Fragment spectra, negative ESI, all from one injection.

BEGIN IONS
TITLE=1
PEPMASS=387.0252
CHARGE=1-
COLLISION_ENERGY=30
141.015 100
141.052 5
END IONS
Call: Probably not a sample metabolite as such: salt cluster ion, C10H15O10Na4-. Estimated probability 0.79. Eluted at 12.2 min.

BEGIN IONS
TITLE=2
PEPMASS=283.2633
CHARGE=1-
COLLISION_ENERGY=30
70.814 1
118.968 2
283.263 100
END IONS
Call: Ion formula C18H35O2-; adduct and structure open. This scan alone may not settle the call. Eluted at 12.2 min.

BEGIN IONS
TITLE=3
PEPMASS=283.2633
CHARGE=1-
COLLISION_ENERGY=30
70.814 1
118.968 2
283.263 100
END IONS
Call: Ion formula C18H35O2-; adduct and structure open. This scan alone may not settle the call. Eluted at 12.3 min.

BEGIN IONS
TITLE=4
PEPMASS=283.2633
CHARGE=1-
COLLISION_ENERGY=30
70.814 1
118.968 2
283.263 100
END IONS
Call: Ion formula C18H35O2-; adduct and structure open. This scan alone may not settle the call. Eluted at 12.4 min.

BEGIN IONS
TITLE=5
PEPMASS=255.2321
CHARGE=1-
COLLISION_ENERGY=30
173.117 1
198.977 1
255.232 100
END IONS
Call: Best ion formula, uncertain: C16H31O2-. This scan alone may not settle the call. Eluted at 12.4 min.

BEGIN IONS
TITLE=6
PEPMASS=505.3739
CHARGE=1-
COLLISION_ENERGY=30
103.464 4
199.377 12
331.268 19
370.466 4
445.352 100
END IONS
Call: Ion formula C27H53O8-; adduct and structure open. This scan alone may not settle the call. Estimated probability 0.91. Eluted at 12.4 min.
Peak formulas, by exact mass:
- 445.352 = C25H49O6- loss of C2H4O2

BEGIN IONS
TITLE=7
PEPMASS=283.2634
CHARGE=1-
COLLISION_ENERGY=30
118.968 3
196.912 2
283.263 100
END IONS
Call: Ion formula C18H35O2-; adduct and structure open. This scan alone may not settle the call. Eluted at 12.4 min.

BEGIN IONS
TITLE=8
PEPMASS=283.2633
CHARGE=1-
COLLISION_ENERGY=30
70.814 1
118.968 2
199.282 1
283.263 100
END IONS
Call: Ion formula C18H35O2-; adduct and structure open. This scan alone may not settle the call. Eluted at 12.5 min.

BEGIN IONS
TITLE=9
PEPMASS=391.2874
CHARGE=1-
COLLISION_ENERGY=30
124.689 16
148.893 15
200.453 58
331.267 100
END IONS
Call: Best ion formula, uncertain: C21H43O4S-. This scan alone may not settle the call. Estimated probability 0.70. Eluted at 12.5 min.
Peak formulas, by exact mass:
- 331.267 = C19H39O2S- loss of C2H4O2

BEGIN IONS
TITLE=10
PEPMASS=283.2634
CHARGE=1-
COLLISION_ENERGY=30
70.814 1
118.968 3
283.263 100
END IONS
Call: Ion formula C18H35O2-; adduct and structure open. This scan alone may not settle the call. Eluted at 12.6 min.

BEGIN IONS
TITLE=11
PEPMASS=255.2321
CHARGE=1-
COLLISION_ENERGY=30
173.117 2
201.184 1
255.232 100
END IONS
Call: Ion formula C16H31O2-; adduct and structure open. This scan alone may not settle the call. Eluted at 12.6 min.

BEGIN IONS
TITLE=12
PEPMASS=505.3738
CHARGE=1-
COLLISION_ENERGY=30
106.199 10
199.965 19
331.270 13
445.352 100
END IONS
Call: Best ion formula, uncertain: C27H53O8-. This scan alone may not settle the call. Estimated probability 0.82. Eluted at 12.7 min.
Peak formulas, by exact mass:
- 445.352 = C25H49O6- loss of C2H4O2

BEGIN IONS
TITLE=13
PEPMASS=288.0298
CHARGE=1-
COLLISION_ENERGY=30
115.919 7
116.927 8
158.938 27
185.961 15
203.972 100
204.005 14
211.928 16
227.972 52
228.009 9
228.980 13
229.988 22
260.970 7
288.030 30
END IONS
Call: Likely inorganic or metal-containing ion. Estimated probability 0.80. The spectrum may be mixed. Eluted at 12.7 min.

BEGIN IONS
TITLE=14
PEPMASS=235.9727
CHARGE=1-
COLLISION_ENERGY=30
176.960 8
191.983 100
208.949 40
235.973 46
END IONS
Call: Likely inorganic or metal-containing ion. Estimated probability 0.80. Eluted at 12.7 min.

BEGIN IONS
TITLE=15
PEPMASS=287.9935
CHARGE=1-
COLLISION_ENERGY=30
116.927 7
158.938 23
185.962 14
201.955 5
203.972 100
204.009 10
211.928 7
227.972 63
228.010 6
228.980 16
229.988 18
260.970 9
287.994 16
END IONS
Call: Likely inorganic or metal-containing ion. Estimated probability 0.80. Eluted at 12.7 min.

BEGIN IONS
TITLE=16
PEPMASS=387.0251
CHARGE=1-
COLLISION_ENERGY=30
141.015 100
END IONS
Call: Probably not a sample metabolite as such: salt cluster ion, C10H15O10Na4-. Estimated probability 0.79. Eluted at 12.7 min.

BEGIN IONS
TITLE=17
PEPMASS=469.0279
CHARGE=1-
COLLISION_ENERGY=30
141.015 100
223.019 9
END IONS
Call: Probably not a sample metabolite as such: salt cluster ion, C12H18O12Na5-. Estimated probability 0.52. Eluted at 12.7 min.

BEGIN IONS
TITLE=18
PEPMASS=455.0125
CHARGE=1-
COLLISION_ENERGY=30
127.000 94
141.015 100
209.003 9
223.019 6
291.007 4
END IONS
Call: Probably not a sample metabolite as such: magnesium adduct ion, MgC16H15O12S-. Estimated probability 0.65. Eluted at 12.7 min.

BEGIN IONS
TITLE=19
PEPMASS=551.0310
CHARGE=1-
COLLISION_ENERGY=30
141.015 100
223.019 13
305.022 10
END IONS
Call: Probably not a sample metabolite as such: salt cluster ion, C14H21O14Na6-. Estimated probability 0.94. Eluted at 12.7 min.

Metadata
Source: Homo sapiens
Instrument: Thermo Q Exactive Plus Orbitrap
Run details: time: time point 18; material: jejunum lumen supernatant; method: CSH, negative mode; factor: Time point 18
Study: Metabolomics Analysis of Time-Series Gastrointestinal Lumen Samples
